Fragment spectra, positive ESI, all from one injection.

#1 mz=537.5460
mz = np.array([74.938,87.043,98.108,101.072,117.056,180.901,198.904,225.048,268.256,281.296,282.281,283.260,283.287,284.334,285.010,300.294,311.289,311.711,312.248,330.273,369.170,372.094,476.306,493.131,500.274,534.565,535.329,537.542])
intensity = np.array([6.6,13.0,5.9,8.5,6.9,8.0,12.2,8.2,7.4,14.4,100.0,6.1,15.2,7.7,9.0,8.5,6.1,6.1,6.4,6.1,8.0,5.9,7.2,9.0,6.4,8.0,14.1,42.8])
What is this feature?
Low-mass fragments fit 87.043 C4H7O2+. tR 9.3 min.

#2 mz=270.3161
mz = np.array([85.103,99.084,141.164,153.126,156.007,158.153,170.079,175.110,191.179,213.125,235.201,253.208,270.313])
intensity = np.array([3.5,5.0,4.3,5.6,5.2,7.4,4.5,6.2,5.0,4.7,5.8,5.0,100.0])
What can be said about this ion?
Tentative composition C18H40N+. tR 9.3 min.

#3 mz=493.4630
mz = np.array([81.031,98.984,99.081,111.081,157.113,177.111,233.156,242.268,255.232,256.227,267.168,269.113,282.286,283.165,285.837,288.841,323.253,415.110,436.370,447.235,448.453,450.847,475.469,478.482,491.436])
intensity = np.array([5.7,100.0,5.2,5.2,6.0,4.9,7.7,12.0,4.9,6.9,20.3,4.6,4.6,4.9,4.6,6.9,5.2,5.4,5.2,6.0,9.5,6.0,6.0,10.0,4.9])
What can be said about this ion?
Low-mass fragments fit 111.081 C7H11O+, 99.081 C6H11O+. tR 9.3 min.

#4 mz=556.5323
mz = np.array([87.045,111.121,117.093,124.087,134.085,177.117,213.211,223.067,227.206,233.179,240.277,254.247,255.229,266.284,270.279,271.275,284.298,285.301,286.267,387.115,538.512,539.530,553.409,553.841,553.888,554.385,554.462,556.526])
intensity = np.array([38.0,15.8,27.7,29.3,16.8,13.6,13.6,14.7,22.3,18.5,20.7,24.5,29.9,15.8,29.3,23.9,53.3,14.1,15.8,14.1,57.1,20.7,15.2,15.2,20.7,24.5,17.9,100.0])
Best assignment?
The ion is C34H70NO4+. This scan alone may not settle the call. Much of the strong signal is not assigned to this ion. tR 9.4 min.

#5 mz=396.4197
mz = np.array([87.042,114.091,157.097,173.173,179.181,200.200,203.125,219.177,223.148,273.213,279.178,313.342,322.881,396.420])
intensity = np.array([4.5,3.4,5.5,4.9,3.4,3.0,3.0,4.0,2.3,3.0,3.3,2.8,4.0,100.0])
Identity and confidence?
Tentative composition C26H54NO+. This scan alone may not settle the call. tR 9.4 min.

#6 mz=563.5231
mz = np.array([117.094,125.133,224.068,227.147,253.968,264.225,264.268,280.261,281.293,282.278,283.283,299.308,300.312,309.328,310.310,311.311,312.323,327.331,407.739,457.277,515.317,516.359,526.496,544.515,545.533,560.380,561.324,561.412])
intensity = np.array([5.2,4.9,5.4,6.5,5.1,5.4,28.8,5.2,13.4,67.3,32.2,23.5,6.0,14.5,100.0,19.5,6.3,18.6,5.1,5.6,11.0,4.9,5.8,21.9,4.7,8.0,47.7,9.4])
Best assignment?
Tentative composition C36H68NO3+. What was isolated is the M+1 isotope of that ion. tR 9.5 min.

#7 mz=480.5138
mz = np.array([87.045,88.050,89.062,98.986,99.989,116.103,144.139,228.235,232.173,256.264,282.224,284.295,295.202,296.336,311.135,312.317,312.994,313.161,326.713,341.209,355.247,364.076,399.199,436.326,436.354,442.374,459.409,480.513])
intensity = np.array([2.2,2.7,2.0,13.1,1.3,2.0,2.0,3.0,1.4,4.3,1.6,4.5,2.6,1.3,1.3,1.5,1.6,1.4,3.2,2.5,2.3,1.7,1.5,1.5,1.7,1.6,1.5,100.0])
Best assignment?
Tentative composition C32H66NO+. tR 9.5 min.

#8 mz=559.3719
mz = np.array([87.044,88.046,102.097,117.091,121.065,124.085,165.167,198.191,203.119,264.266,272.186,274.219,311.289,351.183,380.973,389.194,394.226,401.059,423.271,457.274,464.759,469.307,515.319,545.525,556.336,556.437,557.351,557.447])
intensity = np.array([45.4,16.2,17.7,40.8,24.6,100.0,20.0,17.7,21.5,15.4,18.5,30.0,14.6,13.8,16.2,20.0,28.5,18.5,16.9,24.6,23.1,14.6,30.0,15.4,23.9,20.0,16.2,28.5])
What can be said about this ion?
Low-mass fragments fit 121.065 C8H9O+, 87.044 C4H7O2+. tR 9.6 min.

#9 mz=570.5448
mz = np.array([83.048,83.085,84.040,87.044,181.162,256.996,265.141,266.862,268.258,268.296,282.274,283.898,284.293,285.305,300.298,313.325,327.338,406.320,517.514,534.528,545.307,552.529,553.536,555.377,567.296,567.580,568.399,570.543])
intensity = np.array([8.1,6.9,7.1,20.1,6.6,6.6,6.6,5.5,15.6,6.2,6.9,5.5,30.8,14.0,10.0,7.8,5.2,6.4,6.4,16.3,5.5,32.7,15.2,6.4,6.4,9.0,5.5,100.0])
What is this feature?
Tentative composition C35H72NO4+. tR 9.7 min.

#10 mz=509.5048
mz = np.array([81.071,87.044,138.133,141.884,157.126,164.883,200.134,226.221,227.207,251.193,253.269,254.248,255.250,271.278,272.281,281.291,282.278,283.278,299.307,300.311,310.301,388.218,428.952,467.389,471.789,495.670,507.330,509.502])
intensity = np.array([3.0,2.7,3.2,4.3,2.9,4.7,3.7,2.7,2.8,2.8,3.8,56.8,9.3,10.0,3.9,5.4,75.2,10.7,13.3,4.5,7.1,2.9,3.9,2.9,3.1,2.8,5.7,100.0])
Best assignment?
Tentative composition C32H65N2O2+. This scan alone may not settle the call. tR 9.7 min.
Ranked candidates for C32H64N2O2 [M+H]+: N-[2-(tetradecanoylamino)ethyl]hexadecanamide, CCCCCCCCCCCCCCCC(=O)NCCNC(=O)CCCCCCCCCCCCC 11% | N-[4-(tetradecanoylamino)butyl]tetradecanamide, CCCCCCCCCCCCCC(=O)NCCCCNC(=O)CCCCCCCCCCCCC 3% | not listed 86%
Fragment ions: 509.502 = precursor | 282.278 = C18H36NO+ | 254.248 = C16H32NO+ | 81.071 = C6H9+

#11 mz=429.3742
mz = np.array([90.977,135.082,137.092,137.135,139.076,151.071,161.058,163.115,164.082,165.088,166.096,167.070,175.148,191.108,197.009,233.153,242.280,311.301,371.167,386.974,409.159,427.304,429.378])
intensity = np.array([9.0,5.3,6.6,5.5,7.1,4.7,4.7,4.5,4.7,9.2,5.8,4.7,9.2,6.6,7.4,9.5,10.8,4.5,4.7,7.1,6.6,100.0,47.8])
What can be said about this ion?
The ion is C29H49O2+. This scan alone may not settle the call. Much of the strong signal is not assigned to this ion. tR 9.7 min.

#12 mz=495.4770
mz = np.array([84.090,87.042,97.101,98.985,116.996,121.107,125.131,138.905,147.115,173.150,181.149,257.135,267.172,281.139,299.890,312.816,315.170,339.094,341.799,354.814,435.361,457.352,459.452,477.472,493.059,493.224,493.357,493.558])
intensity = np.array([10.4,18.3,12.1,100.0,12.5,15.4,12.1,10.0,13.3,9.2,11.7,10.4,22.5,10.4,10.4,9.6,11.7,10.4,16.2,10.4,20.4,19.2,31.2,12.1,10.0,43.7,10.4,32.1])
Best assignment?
Tentative composition C32H63O3+. This scan alone may not settle the call. tR 9.8 min.

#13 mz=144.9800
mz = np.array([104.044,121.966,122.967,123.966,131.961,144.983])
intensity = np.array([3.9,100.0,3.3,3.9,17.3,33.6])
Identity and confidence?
Reads as inorganic or metal-containing ion. tR 9.8 min.

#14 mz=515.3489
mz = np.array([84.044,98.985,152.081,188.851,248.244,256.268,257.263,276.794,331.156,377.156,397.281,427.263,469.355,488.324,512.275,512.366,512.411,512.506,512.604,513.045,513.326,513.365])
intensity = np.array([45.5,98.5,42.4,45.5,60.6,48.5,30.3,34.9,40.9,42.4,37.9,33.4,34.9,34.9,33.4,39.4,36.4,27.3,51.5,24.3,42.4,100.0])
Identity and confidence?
Low-mass fragments fit 152.081 C7H10N3O+, 84.044 C4H6NO+. Possible markers: 84.044 (glutamate or glutamine fragment). tR 9.8 min.

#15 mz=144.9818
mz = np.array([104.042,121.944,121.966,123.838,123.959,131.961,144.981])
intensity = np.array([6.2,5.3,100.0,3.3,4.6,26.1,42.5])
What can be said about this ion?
Reads as inorganic or metal-containing ion. tR 9.9 min.

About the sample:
Species: Homo sapiens
MS platform: maXis impact HD
Material: stool (fecal swab)
Extract: 90% ethanol-water
Method: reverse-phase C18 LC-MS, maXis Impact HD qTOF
Project: American Gut Phase 1 - Metabolomics
Repository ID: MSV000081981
